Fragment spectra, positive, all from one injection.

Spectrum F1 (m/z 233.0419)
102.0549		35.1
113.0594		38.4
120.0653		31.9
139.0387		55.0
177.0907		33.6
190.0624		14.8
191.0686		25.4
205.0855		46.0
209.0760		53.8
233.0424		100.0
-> Low-mass fragments fit 139.0387 C7H7O3+, 113.0594 C6H9O2+, 102.0549 C4H8NO2+. Elutes at 1.8 min.

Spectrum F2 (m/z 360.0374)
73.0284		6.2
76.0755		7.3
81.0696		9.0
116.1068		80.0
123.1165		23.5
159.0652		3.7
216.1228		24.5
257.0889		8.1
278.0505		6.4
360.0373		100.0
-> Low-mass fragments fit 123.1165 C9H15+, 116.1068 C6H14NO+, 81.0696 C6H9+, 76.0755 C3H10NO+, 73.0284 C3H5O2+. Elutes at 1.8 min.

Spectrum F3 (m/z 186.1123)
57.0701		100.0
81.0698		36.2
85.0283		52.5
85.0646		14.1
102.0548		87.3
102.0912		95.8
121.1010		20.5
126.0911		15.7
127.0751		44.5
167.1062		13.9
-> Ion C9H16NO3+, likely [M+H]+ of C9H15NO3; structure open. Elutes at 1.8 min.
Possible structures for C9H15NO3 [M+H]+ (probability): CC(=O)CC(=O)NC(=O)CC(C)C (in silico): 7%; 2-methyl-N-(3-oxobutanoyl)butanamide, CCC(C)C(=O)NC(=O)CC(C)=O: 6%; N-(3-oxobutanoyl)pentanamide, CCCCC(=O)NC(=O)CC(C)=O: 4%; none of these: 83%
Assigned peaks: 127.0751 C7H11O2+ loss of C2H5NO; 126.0911 C7H12NO+ loss of C2H4O2; 102.0912 C5H12NO+ loss of C4H4O2; 102.0548 C4H8NO2+ loss of C5H8O; 85.0646 C5H9O+; 85.0283 C4H5O2+; 81.0698 C6H9+; 57.0701 C4H9+

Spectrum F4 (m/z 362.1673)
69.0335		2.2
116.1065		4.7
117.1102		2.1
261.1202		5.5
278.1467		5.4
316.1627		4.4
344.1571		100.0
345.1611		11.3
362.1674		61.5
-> Ion C16H25N3NaO5+, likely [M+Na]+ of C16H25N3O5; structure open. Elutes at 1.8 min.
Assigned peaks: 362.1674 C16H25N3NaO5+ (precursor); 344.1571 C16H23N3NaO4+ loss of H2O; 316.1627 C15H23N3NaO3+ loss of CH2O2; 278.1467 C12H21N3NaO3+ loss of C4H4O2; 261.1202 C12H18N2NaO3+; 116.1065 C6H14NO+

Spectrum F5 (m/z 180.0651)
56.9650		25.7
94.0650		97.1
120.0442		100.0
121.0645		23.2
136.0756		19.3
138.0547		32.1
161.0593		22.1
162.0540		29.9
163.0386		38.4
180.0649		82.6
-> [M+H]+ of C9H9NO3; a weak lead is 4-Acetamidobenzoic acid, CC(=O)Nc1ccc(C(=O)O)cc1 or something close to it. Elutes at 1.9 min.
Possible structures for C9H9NO3 [M+H]+ (probability): 4-Acetamidobenzoic acid, CC(=O)Nc1ccc(C(=O)O)cc1: 48%; none of these: 52%
Assigned peaks: 180.0649 C9H10NO3+ (precursor); 163.0386 C9H7O3+ loss of NH3; 162.0540 C9H8NO2+ loss of H2O; 138.0547 C7H8NO2+ loss of C2H2O; 136.0756 C8H10NO+ loss of CO2; 121.0645 C8H9O+ loss of CHNO2; 120.0442 C7H6NO+ loss of C2H4O2; 94.0650 C6H8N+ loss of C3H2O3

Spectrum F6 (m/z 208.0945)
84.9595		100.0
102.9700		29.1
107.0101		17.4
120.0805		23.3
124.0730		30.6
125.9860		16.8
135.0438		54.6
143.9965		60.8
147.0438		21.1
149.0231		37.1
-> Ion formula probably C9H15NNaO3+. Another ion of the same compound would help confirm this. Some main peaks are unassigned, so the spectrum may be mixed. Elutes at 1.9 min.

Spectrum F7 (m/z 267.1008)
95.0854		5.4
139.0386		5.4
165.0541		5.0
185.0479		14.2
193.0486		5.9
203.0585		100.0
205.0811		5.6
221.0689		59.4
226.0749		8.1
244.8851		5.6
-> Ion formula probably C17H15O3+. The call may need more than this one scan. Some main peaks are unassigned, so the spectrum may be mixed. Elutes at 1.9 min.

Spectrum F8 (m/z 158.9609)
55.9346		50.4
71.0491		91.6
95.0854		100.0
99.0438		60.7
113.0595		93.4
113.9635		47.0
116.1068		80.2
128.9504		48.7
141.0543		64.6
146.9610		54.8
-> Likely iron adduct ion: FeC3H5NO3+. Elutes at 1.9 min.

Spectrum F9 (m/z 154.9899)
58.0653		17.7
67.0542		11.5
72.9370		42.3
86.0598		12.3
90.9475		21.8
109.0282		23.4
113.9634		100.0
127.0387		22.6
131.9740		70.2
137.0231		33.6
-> Likely iron adduct ion: FeC4H7N2O+. Elutes at 1.9 min.

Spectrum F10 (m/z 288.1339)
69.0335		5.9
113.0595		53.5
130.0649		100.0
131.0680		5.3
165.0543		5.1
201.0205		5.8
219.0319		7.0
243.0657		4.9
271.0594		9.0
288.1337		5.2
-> Ion formula probably C15H18N3O3+. Elutes at 1.9 min.
Assigned peaks: 288.1337 C15H18N3O3+ (precursor); 165.0543 C9H9O3+; 130.0649 C9H8N+; 113.0595 C6H9O2+; 69.0335 C4H5O+

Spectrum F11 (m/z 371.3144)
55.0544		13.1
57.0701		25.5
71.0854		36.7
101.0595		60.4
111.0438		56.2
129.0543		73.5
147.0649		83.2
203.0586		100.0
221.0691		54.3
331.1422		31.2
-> Ion formula C22H43O4+; adduct and structure open. Class: Fatty Acyls. Elutes at 1.9 min.
Assigned peaks: 147.0649 C6H11O4+; 129.0543 C6H9O3+; 111.0438 C6H7O2+; 101.0595 C5H9O2+; 71.0854 C5H11+; 57.0701 C4H9+; 55.0544 C4H7+

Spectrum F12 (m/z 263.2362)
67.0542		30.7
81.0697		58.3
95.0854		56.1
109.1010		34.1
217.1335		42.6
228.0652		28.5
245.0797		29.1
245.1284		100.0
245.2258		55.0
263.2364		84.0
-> Losses from the precursor: H2O to 245.2258. Low-mass fragments fit 109.1010 C8H13+, 95.0854 C7H11+, 81.0697 C6H9+, 67.0542 C5H7+. Elutes at 1.9 min.

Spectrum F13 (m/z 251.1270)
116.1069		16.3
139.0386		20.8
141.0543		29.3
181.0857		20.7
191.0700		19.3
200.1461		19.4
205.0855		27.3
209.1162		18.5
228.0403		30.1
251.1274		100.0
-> Ion formula C14H19O4+; adduct and structure open. Elutes at 1.9 min.
Assigned peaks: 251.1274 C14H19O4+ (precursor); 209.1162 C12H17O3+ loss of C2H2O; 205.0855 C12H13O3+ loss of C2H6O; 191.0700 C11H11O3+ loss of C3H8O; 181.0857 C10H13O3+ loss of C4H6O; 141.0543 C7H9O3+; 139.0386 C7H7O3+

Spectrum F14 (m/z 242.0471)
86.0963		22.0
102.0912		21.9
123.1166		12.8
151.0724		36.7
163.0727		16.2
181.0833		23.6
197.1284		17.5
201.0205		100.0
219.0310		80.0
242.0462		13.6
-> Likely iron adduct ion: FeC9H16NO3+. Elutes at 1.9 min.

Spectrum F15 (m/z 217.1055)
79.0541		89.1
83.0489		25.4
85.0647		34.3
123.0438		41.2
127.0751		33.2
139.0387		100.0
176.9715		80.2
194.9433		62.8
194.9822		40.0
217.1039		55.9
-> Losses from the precursor: C5H8O4 to 85.0647. Low-mass fragments fit 127.0751 C7H11O2+, 85.0647 C5H9O+, 83.0489 C5H7O+, 79.0541 C6H7+. Elutes at 2.0 min.

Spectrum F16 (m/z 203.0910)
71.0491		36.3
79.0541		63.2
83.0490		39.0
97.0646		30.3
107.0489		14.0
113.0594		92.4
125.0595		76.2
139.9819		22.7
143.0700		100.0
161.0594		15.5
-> Ion C9H15O5+, likely [M+H]+ of C9H14O5; structure open. Elutes at 2.0 min.
Assigned peaks: 143.0700 C7H11O3+ loss of C2H4O2; 125.0595 C7H9O2+ loss of C2H6O3; 113.0594 C6H9O2+ loss of C3H6O3; 107.0489 C7H7O+ loss of C2H8O4; 97.0646 C6H9O+; 83.0490 C5H7O+; 79.0541 C6H7+; 71.0491 C4H7O+

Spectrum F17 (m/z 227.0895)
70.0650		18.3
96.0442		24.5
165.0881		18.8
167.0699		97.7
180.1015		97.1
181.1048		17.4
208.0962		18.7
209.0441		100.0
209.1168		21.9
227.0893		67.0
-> Low-mass fragments fit 96.0442 C5H6NO+, 70.0650 C4H8N+. Elutes at 2.0 min.

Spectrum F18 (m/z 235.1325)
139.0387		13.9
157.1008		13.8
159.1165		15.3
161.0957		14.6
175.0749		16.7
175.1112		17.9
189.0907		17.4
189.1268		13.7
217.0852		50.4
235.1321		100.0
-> Ion formula C14H19O3+; adduct and structure open. Elutes at 2.0 min.
Possible structures for C14H18O3 [M+H]+ (probability): Phomenin B, CC=C(C)C=C(C)c1cc(OC)c(C)c(=O)o1: 11%; CC=C(C)C=C(C)c1oc(=O)cc(OC)c1C: 7%; none of these: 82%
Assigned peaks: 235.1321 C14H19O3+ (precursor); 189.1268 C13H17O+ loss of CH2O2; 189.0907 C12H13O2+ loss of C2H6O; 175.1112 C12H15O+ loss of C2H4O2; 175.0749 C11H11O2+ loss of C3H8O; 161.0957 C11H13O+ loss of C3H6O2; 159.1165 C12H15+ loss of C2H4O3; 157.1008 C12H13+ loss of C2H6O3; 139.0387 C7H7O3+ loss of C7H12

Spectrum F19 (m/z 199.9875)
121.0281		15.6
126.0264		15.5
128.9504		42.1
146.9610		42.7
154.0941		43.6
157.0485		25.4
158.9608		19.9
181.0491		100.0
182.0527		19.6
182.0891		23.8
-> Likely iron adduct ion: FeC5H8N2O3+. A better scan would help confirm this. Elutes at 2.0 min.

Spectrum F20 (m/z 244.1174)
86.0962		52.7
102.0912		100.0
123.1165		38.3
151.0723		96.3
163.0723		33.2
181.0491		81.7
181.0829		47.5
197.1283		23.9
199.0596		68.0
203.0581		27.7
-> Ion formula probably C11H18NO5+. Elutes at 2.0 min.
Assigned peaks: 199.0596 C9H11O5+ loss of C2H7N; 181.0491 C9H9O4+ loss of C2H9NO; 123.1165 C9H15+

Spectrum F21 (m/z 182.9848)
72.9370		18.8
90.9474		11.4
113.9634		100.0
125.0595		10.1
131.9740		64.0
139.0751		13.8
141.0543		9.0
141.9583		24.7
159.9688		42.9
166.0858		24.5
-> Likely iron adduct ion: FeC5H7N2O2+. A better scan would help confirm this. Elutes at 2.0 min.

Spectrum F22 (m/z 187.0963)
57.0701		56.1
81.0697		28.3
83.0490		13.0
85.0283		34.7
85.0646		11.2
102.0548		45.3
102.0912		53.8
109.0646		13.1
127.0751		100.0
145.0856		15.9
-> Ion C9H15O4+, likely [M+H]+ of C9H14O4; structure open. Elutes at 2.0 min.
Assigned peaks: 145.0856 C7H13O3+ loss of C2H2O; 127.0751 C7H11O2+ loss of C2H4O2; 109.0646 C7H9O+ loss of C2H6O3; 85.0646 C5H9O+; 85.0283 C4H5O2+; 83.0490 C5H7O+; 81.0697 C6H9+; 57.0701 C4H9+

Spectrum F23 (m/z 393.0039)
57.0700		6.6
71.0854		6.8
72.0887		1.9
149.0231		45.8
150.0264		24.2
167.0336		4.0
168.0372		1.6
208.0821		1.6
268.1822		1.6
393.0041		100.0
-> Candidate ion formulas, none certain: C8H11N4NaO11P+ (score 0.38, explains 72%). Low-mass fragments fit 71.0854 C5H11+, 57.0700 C4H9+. Elutes at 2.0 min.

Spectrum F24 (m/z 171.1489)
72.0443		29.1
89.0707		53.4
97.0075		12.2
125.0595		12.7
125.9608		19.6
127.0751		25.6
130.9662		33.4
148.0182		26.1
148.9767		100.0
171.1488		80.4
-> Ion formula probably C9H19N2O+. Some main peaks are unassigned, so the spectrum may be mixed. Elutes at 2.0 min.

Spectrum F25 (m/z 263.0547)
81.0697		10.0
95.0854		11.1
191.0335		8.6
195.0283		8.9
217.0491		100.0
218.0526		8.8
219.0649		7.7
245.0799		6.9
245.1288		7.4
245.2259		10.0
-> Ion formula probably C13H11O6+. Another ion of the same compound would help confirm this. Elutes at 2.1 min.
Assigned peaks: 219.0649 C12H11O4+ loss of CO2; 217.0491 C12H9O4+ loss of CH2O2; 195.0283 C9H7O5+ loss of C4H4O; 191.0335 C10H7O4+ loss of C3H4O2

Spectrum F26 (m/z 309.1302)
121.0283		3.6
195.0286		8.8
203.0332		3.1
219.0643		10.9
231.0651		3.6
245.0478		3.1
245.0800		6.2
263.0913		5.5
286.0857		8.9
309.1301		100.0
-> Ion formula probably C14H22NaO6+. Elutes at 2.1 min.

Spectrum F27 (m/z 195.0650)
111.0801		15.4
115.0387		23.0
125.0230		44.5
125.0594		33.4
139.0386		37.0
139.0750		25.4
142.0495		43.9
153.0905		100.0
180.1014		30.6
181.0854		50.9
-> Ion C10H11O4+, likely [M+H]+ of C10H10O4; structure open. Some main peaks are unassigned, so the spectrum may be mixed. Elutes at 2.1 min.

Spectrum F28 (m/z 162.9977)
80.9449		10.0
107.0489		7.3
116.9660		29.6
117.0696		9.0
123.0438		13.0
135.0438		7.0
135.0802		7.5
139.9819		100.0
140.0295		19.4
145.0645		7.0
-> Reads as inorganic or metal-containing ion. A better scan would help confirm this. Elutes at 2.1 min.

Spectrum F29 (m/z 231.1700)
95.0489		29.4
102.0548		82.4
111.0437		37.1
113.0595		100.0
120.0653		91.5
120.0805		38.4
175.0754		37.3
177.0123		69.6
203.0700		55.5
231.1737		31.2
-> Ion C11H23N2O3+, likely [M+NH4]+ of C11H19NO3; structure open. A better scan would help confirm this. Elutes at 2.1 min.
Assigned peaks: 120.0805 C8H10N+; 120.0653 C4H10NO3+; 113.0595 C6H9O2+; 111.0437 C6H7O2+; 102.0548 C4H8NO2+; 95.0489 C6H7O+

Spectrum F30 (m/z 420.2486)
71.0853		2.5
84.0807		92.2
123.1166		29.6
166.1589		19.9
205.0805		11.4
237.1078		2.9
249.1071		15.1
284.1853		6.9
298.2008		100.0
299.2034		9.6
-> Candidate ion formulas, none certain: C22H34N3O5+ (score 0.46, explains 69%). Low-mass fragments fit 166.1589 C11H20N+, 123.1166 C9H15+, 84.0807 C5H10N+. Elutes at 2.1 min.

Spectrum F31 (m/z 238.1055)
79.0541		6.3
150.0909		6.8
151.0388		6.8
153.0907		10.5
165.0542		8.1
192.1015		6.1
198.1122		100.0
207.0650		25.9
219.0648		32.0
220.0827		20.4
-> Low-mass fragments fit 150.0909 C9H12NO+, 79.0541 C6H7+. Elutes at 2.1 min.

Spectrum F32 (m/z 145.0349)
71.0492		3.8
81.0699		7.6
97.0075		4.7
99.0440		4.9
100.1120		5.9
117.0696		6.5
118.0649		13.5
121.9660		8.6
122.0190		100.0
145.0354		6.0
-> No annotation. Elutes at 2.1 min.

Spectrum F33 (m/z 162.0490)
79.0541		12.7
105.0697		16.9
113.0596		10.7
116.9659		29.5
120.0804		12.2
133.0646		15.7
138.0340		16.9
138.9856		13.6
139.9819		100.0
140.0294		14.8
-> Unassigned. Elutes at 2.1 min.

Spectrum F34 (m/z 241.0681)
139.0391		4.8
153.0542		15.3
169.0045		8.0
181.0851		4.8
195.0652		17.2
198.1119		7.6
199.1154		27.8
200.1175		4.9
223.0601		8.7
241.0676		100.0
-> Ion formula probably C9H14NaO6+. Another ion of the same compound would help confirm this. Elutes at 2.2 min.

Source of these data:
Source given for the study: Alternaria
MS platform: Q Exactive
Preparation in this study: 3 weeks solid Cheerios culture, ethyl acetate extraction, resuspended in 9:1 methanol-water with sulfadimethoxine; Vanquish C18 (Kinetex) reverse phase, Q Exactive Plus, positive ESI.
Material: fungal culture extract
Time: 3 weeks
Extract: ethyl acetate
Method: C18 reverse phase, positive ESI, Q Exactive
Project: Chemical and Genetic Fungal Diversity
Accession: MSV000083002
